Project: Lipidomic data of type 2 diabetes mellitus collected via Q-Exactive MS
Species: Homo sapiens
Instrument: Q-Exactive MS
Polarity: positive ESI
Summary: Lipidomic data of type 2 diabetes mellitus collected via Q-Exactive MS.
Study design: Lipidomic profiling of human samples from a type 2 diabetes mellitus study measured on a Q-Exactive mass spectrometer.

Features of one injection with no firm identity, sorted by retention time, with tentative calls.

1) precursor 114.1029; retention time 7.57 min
strong (>30%): 71.0610 [C3H7N2+ (loss of C2H5N)] 96.0812 114.1027 [C5H12N3+ (precursor)]
medium (5-30%): 55.0187 58.0659 [C3H8N+ (loss of C2H4N2)] 70.0659 [C4H8N+ (loss of CH4N2)] 72.0451 72.0814 [C4H10N+ (loss of CH2N2)] 88.9372
weak (<5%): 79.0547
Which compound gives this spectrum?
Ion C5H12N3+, likely [M+H]+ of C5H11N3; structure open.

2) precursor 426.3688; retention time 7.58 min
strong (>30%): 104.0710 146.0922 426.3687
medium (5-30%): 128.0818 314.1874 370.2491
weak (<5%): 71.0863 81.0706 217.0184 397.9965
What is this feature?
Low-mass fragments fit 146.0922 C5H12N3O2+, 128.0818 C5H10N3O+, 104.0710 C4H10NO2+.

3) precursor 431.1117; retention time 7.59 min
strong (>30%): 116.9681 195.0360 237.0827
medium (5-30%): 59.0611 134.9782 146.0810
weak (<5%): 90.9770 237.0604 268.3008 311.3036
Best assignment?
Low-mass fragments fit 146.0810 C6H12NO3+, 59.0611 C2H7N2+.

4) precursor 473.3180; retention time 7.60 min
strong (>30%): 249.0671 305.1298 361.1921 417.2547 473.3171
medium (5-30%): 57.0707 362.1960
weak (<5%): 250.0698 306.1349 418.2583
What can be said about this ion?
Ion C29H46O3P+, likely [M+H]+ of C29H45O3P; structure open.

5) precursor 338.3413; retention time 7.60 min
strong (>30%): 69.0706 [C5H9+] 298.3102 338.3412 [C22H44NO+ (precursor)]
medium (5-30%): 57.0707 [C4H9+] 71.0862 [C5H11+] 81.0704 [C6H9+] 83.0861 [C6H11+] 97.1015 [C7H13+] 100.0761 [C5H10NO+] 321.3155 [C22H41O+ (loss of NH3)]
Annotation?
A weak lead: FA 22:1 amide, C22H43NO, [M+H]+.

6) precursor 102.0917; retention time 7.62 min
strong (>30%): 59.0499 [C3H7O+ (loss of C2H5N)] 61.0292 74.0971 [C4H12N+ (loss of CO)]
medium (5-30%): 53.0031 58.0659 [C3H8N+ (loss of C2H4O)] 60.0451 [C2H6NO+ (loss of C3H6)] 60.0532 72.0815 [C4H10N+ (loss of CH2O)] 84.0893 102.0919 [C5H12NO+ (precursor)]
Annotation?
Tentative composition C5H12NO+. Possibly formed in the source.

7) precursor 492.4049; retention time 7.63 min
strong (>30%): 57.0706 [C4H9+] 71.0862 [C5H11+] 85.1018 [C6H13+] 100.1125 141.1636 [C10H21+] 149.0232 [C8H5O3+]
medium (5-30%): 59.0612 60.0815 83.0859 [C6H11+] 101.1159
What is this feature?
Tentative composition C30H54NO4+. Class: Benzene and substituted derivatives.

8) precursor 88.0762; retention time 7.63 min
strong (>30%): 70.0658 [C4H8N+ (loss of H2O)] 88.0762 [C4H10NO+ (precursor)]
medium (5-30%): 72.0450 [C3H6NO+ (loss of CH4)]
weak (<5%): 71.0497 72.0814 72.9986
What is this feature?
Ion C4H10NO+, likely [M+H]+ of C4H9NO; structure open.

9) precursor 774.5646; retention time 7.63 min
strong (>30%): 184.0732 [C5H15NO4P+]
medium (5-30%): 86.0969 [C5H12N+] 124.9998 [C2H6O4P+] 756.5519
weak (<5%): 60.0815 104.1070 185.0758 757.5605 774.5599 [C42H81NO9P+ (precursor)]
What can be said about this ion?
Ion C42H81NO9P+, likely [M+H]+ of C42H80NO9P; structure open. Class: Glycerophospholipids.

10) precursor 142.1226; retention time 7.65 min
strong (>30%): 58.0659 [C3H8N+ (loss of C5H8O)] 84.0813 [C5H10N+ (loss of C3H6O)] 142.1226 [C8H16NO+ (precursor)]
medium (5-30%): 60.0451 [C2H6NO+ (loss of C6H10)] 71.0609 72.0449 [C3H6NO+ (loss of C5H10)] 83.0861 [C6H11+ (loss of C2H5NO)]
weak (<5%): 85.0844 92.0231 100.1126 [C6H14N+ (loss of C2H2O)]
Which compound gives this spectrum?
Ion C8H16NO+, likely [M+H]+ of C8H15NO; structure open.

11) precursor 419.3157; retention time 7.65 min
strong (>30%): 57.0706 [C4H9+] 71.0862 [C5H11+] 85.1017 [C6H13+] 92.0224 149.0232 [C8H5O3+]
medium (5-30%): 95.0855 [C7H11+] 127.1482 [C9H19+] 350.3453
weak (<5%): 99.9770 226.2368
Best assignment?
Ion C26H43O4+, likely [M+H]+ of C26H42O4; structure open. Class: Benzene and substituted derivatives.
Possible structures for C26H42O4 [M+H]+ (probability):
- 0.30 Diisononyl phthalate, CC(C)CCCCCCOC(=O)c1ccccc1C(=O)OCCCCCCC(C)C
- 0.05 Bis(3,5,5-trimethylhexyl) phthalate, CC(CCOC(=O)c1ccccc1C(=O)OCCC(C)CC(C)(C)C)CC(C)(C)C
- 0.03 bis(2,4-dimethylheptyl) benzene-1,2-dicarboxylate, CCCC(C)CC(C)COC(=O)c1ccccc1C(=O)OCC(C)CC(C)CCC
- 0.62 something else

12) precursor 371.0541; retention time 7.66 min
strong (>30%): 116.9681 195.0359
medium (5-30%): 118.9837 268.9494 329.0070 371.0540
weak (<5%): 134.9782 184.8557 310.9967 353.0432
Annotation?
Likely metal adduct ion.

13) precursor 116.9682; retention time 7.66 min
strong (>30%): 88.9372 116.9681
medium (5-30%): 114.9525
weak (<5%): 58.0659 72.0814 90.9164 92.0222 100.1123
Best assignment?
Likely inorganic or metal-containing ion.

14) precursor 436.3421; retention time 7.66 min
strong (>30%): 149.0231 [C8H5O3+]
medium (5-30%): 57.0707 [C4H9+] 71.0862 [C5H11+] 167.0335 [C8H7O4+]
weak (<5%): 92.0187 113.1326 279.1597 376.2581 391.2838 394.3449
What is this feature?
Ion C26H46NO4+, likely [M+NH4]+ of C26H42O4; structure open. Class: Benzene and substituted derivatives.
Possible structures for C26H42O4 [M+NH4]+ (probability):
- 0.11 Dinonyl phthalate, CCCCCCCCCOC(=O)c1ccccc1C(=O)OCCCCCCCCC
- 0.05 Octyl decyl phthalate, CCCCCCCCCCOC(=O)c1ccccc1C(=O)OCCCCCCCC
- 0.04 1-O-heptyl 2-O-undecyl benzene-1,2-dicarboxylate, CCCCCCCCCCCOC(=O)c1ccccc1C(=O)OCCCCCCC
- 0.03 bis(2-ethylheptyl) benzene-1,2-dicarboxylate, CCCCCC(CC)COC(=O)c1ccccc1C(=O)OCC(CC)CCCCC
- 0.77 something else

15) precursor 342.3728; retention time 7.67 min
strong (>30%): 58.0659 [C3H8N+] 342.3724 [C22H48NO+ (precursor)]
medium (5-30%): 92.0234
weak (<5%): 57.0708 [C4H9+] 62.0609 [C2H8NO+] 71.0861 [C5H11+] 95.0860 [C7H11+] 283.2632 301.1430 324.3630 [C22H46N+ (loss of H2O)]
Which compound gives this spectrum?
Ion C22H48NO+, likely [M+H]+ of C22H47NO; structure open. Class: Organonitrogen compounds.

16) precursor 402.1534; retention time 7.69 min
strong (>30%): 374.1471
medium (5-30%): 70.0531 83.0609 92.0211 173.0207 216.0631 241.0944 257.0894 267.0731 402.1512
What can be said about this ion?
Low-mass fragments fit 83.0609 C4H7N2+.

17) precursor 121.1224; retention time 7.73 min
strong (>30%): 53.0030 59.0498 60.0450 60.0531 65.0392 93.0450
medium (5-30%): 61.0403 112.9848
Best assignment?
No annotation.

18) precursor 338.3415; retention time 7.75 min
strong (>30%): 338.3408 [C22H44NO+ (precursor)]
medium (5-30%): 57.0707 [C4H9+] 69.0705 [C5H9+] 71.0862 [C5H11+] 81.0705 [C6H9+] 83.0860 [C6H11+] 95.0861 [C7H11+] 97.1015 [C7H13+] 100.0761 [C5H10NO+] 321.3160 [C22H41O+ (loss of NH3)]
Best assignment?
Ion C22H44NO+, likely [M+H]+ of C22H43NO; structure open. Class: Fatty Acyls.

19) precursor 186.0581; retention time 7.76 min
strong (>30%): 186.0579 [C8H12NO2S+ (precursor)]
medium (5-30%): 106.0654 [C7H8N+ (loss of CH4O2S)]
weak (<5%): 84.9602 88.0221 [C3H6NS+ (loss of C5H6O2)] 93.0576 [C6H7N+•] 130.1591 168.0472
Which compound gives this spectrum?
Tentative composition C8H12NO2S+.

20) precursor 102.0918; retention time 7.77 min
strong (>30%): 59.0499 [C3H7O+ (loss of C2H5N)] 61.0292 74.0971 [C4H12N+ (loss of CO)]
medium (5-30%): 53.0030 58.0659 [C3H8N+ (loss of C2H4O)] 60.0451 [C2H6NO+ (loss of C3H6)] 60.0532 72.0814 [C4H10N+ (loss of CH2O)] 84.0895 102.0919 [C5H12NO+ (precursor)]
Identity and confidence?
Tentative composition C5H12NO+.

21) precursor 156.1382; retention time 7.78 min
strong (>30%): 58.0659 [C3H8N+ (loss of C6H10O)] 98.0968 [C6H12N+ (loss of C3H6O)] 156.1382 [C9H18NO+ (precursor)]
medium (5-30%): 73.0766 74.0606 [C3H8NO+ (loss of C6H10)] 92.0222 97.0763 114.9524
weak (<5%): 81.0705 96.0811 [C6H10N+ (loss of C3H8O)]
Which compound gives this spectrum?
Tentatively Triacetonamine, CC1(C)CC(=O)CC(C)(C)N1 (C9H17NO, [M+H]+).
Possible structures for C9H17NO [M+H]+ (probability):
- 0.66 Triacetonamine, CC1(C)CC(=O)CC(C)(C)N1
- 0.34 something else

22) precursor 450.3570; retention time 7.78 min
strong (>30%): 59.0611 60.0816
medium (5-30%): 57.0706 [C4H9+] 71.0863 [C5H11+] 85.1016 [C6H13+] 149.0232 [C8H5O3+] 150.0266
weak (<5%): 86.1050 89.0603 90.9773
Annotation?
Tentative composition C27H48NO4+. This ion alone may not settle the call.

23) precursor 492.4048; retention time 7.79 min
strong (>30%): 57.0707 [C4H9+] 71.0862 [C5H11+] 85.1017 [C6H13+] 100.1125 149.0231 [C8H5O3+]
medium (5-30%): 59.0611 99.1171 [C7H15+] 141.1636 [C10H21+] 289.1794 447.3453
What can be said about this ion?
Tentative composition C30H54NO4+. Class: Benzene and substituted derivatives.

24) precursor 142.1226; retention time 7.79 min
strong (>30%): 58.0659 [C3H8N+ (loss of C5H8O)] 84.0813 [C5H10N+ (loss of C3H6O)] 142.1225 [C8H16NO+ (precursor)]
medium (5-30%): 60.0451 [C2H6NO+ (loss of C6H10)] 71.0609 72.0450 [C3H6NO+ (loss of C5H10)] 83.0860 [C6H11+ (loss of C2H5NO)] 100.1124 [C6H14N+ (loss of C2H2O)]
weak (<5%): 100.9370 102.0914
What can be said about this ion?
Ion C8H16NO+, likely [M+H]+ of C8H15NO; structure open.

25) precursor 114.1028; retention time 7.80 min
strong (>30%): 71.0610 [C3H7N2+ (loss of C2H5N)] 114.1027 [C5H12N3+ (precursor)]
medium (5-30%): 55.0187 58.0659 [C3H8N+ (loss of C2H4N2)] 72.0450 72.0814 [C4H10N+ (loss of CH2N2)] 88.9371 96.0811
weak (<5%): 55.0550 70.0657
Annotation?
Ion C5H12N3+, likely [M+H]+ of C5H11N3; structure open.

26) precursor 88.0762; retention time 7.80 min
strong (>30%): 88.0762 [C4H10NO+ (precursor)]
medium (5-30%): 70.0658 [C4H8N+ (loss of H2O)] 72.0450 [C3H6NO+ (loss of CH4)]
weak (<5%): 71.0499 72.0812 72.9985
Best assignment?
Ion C4H10NO+, likely [M+H]+ of C4H9NO; structure open.

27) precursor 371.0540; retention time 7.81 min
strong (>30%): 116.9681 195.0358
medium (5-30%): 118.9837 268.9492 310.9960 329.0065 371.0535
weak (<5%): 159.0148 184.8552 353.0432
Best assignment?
Likely metal adduct ion.

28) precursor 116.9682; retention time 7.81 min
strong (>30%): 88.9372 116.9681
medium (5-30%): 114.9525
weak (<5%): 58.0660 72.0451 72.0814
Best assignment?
Likely inorganic or metal-containing ion.

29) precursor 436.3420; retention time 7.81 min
strong (>30%): 149.0232 [C8H5O3+]
medium (5-30%): 57.0706 [C4H9+] 71.0861 [C5H11+] 167.0336 [C8H7O4+] 279.1586
weak (<5%): 92.0194 113.1329 376.2601 391.2836 394.3459
What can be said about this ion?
Ion C26H46NO4+, likely [M+NH4]+ of C26H42O4; structure open. Class: Benzene and substituted derivatives.
Possible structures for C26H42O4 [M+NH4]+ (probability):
- 0.11 Dinonyl phthalate, CCCCCCCCCOC(=O)c1ccccc1C(=O)OCCCCCCCCC
- 0.05 Octyl decyl phthalate, CCCCCCCCCCOC(=O)c1ccccc1C(=O)OCCCCCCCC
- 0.04 1-O-heptyl 2-O-undecyl benzene-1,2-dicarboxylate, CCCCCCCCCCCOC(=O)c1ccccc1C(=O)OCCCCCCC
- 0.03 bis(2-ethylheptyl) benzene-1,2-dicarboxylate, CCCCCC(CC)COC(=O)c1ccccc1C(=O)OCC(CC)CCCCC
- 0.77 something else

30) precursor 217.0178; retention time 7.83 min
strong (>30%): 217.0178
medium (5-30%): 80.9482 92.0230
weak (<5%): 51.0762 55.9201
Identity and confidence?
Likely inorganic or metal-containing ion. A better scan would help confirm this.

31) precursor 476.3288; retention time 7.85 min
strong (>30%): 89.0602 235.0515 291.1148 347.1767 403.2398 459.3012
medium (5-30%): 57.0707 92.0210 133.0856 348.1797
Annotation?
Tentative composition C28H47NO3P+.

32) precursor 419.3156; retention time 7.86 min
strong (>30%): 71.0862 [C5H11+] 85.1017 [C6H13+] 149.0232 [C8H5O3+]
medium (5-30%): 57.0707 [C4H9+] 167.0337 [C8H7O4+] 350.3421
weak (<5%): 81.0704 92.0201 95.0861 252.9506
Annotation?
Ion C26H43O4+, likely [M+H]+ of C26H42O4; structure open. Class: Benzene and substituted derivatives.
Possible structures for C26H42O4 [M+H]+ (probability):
- 0.30 Diisononyl phthalate, CC(C)CCCCCCOC(=O)c1ccccc1C(=O)OCCCCCCC(C)C
- 0.05 Bis(3,5,5-trimethylhexyl) phthalate, CC(CCOC(=O)c1ccccc1C(=O)OCCC(C)CC(C)(C)C)CC(C)(C)C
- 0.03 bis(2,4-dimethylheptyl) benzene-1,2-dicarboxylate, CCCC(C)CC(C)COC(=O)c1ccccc1C(=O)OCC(C)CC(C)CCC
- 0.62 something else

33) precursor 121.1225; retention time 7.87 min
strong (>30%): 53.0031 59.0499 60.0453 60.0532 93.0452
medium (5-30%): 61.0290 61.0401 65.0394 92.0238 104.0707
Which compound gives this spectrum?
Unassigned.

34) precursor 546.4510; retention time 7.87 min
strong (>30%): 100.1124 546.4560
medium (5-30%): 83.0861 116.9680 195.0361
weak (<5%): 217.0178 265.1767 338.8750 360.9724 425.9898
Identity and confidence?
Tentative formulas, best first: C34H60NO4+ 0.65. If C34H60NO4+: peaks explained: 100.1124 C6H14N+, 83.0861 C6H11+.
